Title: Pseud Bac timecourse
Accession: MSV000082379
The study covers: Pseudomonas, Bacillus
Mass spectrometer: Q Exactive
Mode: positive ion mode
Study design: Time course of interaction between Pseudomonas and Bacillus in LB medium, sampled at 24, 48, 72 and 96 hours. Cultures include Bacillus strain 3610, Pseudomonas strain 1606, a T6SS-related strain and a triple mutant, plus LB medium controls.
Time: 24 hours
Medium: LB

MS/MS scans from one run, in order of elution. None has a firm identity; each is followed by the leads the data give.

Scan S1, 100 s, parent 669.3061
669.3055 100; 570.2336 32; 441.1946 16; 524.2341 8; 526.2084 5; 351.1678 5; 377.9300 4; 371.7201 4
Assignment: The ion is C27H46N6NaO12+. Another ion of the same compound would help confirm this.

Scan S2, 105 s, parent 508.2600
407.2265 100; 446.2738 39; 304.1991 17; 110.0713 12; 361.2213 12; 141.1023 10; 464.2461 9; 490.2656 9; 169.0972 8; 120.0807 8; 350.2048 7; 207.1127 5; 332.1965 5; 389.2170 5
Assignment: By mass alone: 169.0972 C8H13N2O2+, 141.1023 C7H13N2O+, 120.0807 C8H10N+, 110.0713 C5H8N3+. Formula: undetermined. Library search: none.

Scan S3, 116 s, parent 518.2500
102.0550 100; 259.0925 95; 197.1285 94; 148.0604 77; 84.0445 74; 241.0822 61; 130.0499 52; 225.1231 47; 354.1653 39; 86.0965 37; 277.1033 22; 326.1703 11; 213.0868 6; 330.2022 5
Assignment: Formula candidates: C26H36N3O8+, score 0.50. Assuming C26H36N3O8+: main product ions: 354.1653 C16H24N3O6+, 330.2022 C15H28N3O5+, 326.1703 C15H24N3O5+, 277.1033 C10H17N2O7+, 259.0925 C10H15N2O6+, 241.0822 C10H13N2O5+, 225.1231 C11H17N2O3+, 213.0868 C9H13N2O4+, 197.1285 C10H17N2O2+, 148.0604 C5H10NO4+, 130.0499 C5H8NO3+, 102.0550 C4H8NO2+, 86.0965 C5H12N+, 84.0445 C4H6NO+. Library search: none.
